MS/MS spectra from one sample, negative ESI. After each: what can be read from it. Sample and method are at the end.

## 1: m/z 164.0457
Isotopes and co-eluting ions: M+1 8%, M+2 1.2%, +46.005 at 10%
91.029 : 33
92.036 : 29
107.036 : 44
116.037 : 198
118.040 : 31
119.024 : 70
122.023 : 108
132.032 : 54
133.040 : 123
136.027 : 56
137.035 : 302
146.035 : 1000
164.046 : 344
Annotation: Ion formula probably C7H6N3O2-. Likely class: Benzene and substituted derivatives. Estimated probability 0.83. RT = 10.1 min.
Peaks:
146.035 C7H4N3O-
164.046 precursor

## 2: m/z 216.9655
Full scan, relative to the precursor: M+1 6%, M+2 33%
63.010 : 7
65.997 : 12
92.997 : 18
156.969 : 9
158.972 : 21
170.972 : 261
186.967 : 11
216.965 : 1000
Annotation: Likely formula C6H3ClN2O5 ([M-H]-, ion C6H2ClN2O5-). RT = 10.3 min

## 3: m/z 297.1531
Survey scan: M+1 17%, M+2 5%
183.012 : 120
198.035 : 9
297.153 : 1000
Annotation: Likely formula C16H26O3S ([M-H]-, ion C16H25O3S-). Likely class: Benzene and substituted derivatives. Estimated probability 0.99. RT = 10.3 min.
Structure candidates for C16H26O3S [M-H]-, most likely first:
4-decan-3-ylbenzenesulfonic acid, CCCCCCCC(CC)c1ccc(S(=O)(=O)O)cc1 (0.19)
4-decan-2-ylbenzenesulfonic acid, CCCCCCCCC(C)c1ccc(S(=O)(=O)O)cc1 (0.07)
4-decylbenzenesulfonic acid, CCCCCCCCCCc1ccc(S(=O)(=O)O)cc1 (0.05)
4-decan-5-ylbenzenesulfonic acid, CCCCCC(CCCC)c1ccc(S(=O)(=O)O)cc1 (0.04)
C10-LAS, CCCCCCC(CCC)c1ccc(S(=O)(=O)O)cc1 (0.04)
none of these (0.61)
Peaks:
183.012 C8H7O3S-
297.153 precursor

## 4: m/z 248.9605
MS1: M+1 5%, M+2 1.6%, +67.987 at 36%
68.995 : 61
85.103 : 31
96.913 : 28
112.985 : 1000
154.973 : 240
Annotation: Likely inorganic or metal-containing ion. A better scan would help confirm this. Estimated probability 0.78. RT = 10.4 min

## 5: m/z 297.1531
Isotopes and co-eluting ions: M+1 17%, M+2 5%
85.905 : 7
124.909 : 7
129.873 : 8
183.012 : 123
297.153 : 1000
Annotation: Likely formula C16H26O3S ([M-H]-, ion C16H25O3S-). A better scan would help confirm this. Estimated probability 0.92. RT = 10.5 min.
Structure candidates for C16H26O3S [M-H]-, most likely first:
4-decan-3-ylbenzenesulfonic acid, CCCCCCCC(CC)c1ccc(S(=O)(=O)O)cc1 (0.17)
4-decan-2-ylbenzenesulfonic acid, CCCCCCCCC(C)c1ccc(S(=O)(=O)O)cc1 (0.06)
4-decylbenzenesulfonic acid, CCCCCCCCCCc1ccc(S(=O)(=O)O)cc1 (0.04)
4-decan-5-ylbenzenesulfonic acid, CCCCCC(CCCC)c1ccc(S(=O)(=O)O)cc1 (0.04)
C10-LAS, CCCCCCC(CCC)c1ccc(S(=O)(=O)O)cc1 (0.03)
none of these (0.66)
Peaks:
183.012 C8H7O3S-
297.153 precursor

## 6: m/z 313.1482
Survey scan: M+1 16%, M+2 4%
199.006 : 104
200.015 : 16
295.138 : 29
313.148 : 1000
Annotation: Ion formula probably C16H25O4S-. Estimated probability 0.67. RT = 10.6 min.
Peaks:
199.006 C8H7O4S-
200.015 C8H8O4S-•
313.148 precursor

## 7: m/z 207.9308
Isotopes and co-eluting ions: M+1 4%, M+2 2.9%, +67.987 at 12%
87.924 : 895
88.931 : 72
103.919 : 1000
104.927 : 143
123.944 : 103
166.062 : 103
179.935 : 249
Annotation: Likely inorganic or metal-containing ion. Estimated probability 0.80. RT = 10.7 min

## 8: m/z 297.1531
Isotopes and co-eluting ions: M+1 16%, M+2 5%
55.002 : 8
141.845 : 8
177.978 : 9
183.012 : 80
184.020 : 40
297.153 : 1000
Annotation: Likely formula C16H26O3S ([M-H]-, ion C16H25O3S-). Likely class: Benzene and substituted derivatives. A better scan would help confirm this. Estimated probability 0.92. RT = 11.0 min.
Structure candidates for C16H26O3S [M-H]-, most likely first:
4-decan-2-ylbenzenesulfonic acid, CCCCCCCCC(C)c1ccc(S(=O)(=O)O)cc1 (0.21)
4-decan-3-ylbenzenesulfonic acid, CCCCCCCC(CC)c1ccc(S(=O)(=O)O)cc1 (0.05)
C10-LAS, CCCCCCC(CCC)c1ccc(S(=O)(=O)O)cc1 (0.04)
4-decan-5-ylbenzenesulfonic acid, CCCCCC(CCCC)c1ccc(S(=O)(=O)O)cc1 (0.04)
none of these (0.66)
Peaks:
183.012 C8H7O3S-
184.020 C8H8O3S-•
297.153 precursor

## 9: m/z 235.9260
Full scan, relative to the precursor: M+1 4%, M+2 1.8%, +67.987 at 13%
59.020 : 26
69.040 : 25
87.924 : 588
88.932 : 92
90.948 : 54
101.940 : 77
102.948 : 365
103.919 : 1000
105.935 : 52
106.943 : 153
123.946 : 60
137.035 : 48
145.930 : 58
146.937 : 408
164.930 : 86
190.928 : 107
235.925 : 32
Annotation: Likely inorganic or metal-containing ion. Estimated probability 0.80. RT = 11.0 min

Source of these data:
Species: Homo sapiens
MS platform: Thermo Q Exactive HF hybrid Orbitrap
Sample: time: infancy; method: reversed phase C18, negative mode, targeted PRM, derivatized SCFA; clinical group: no peanut allergy; material: stool; treatment: control_infant; chromatography: Reversed phase; Acquity BEH C18 (150 x 2mm, 1.7um)
Project: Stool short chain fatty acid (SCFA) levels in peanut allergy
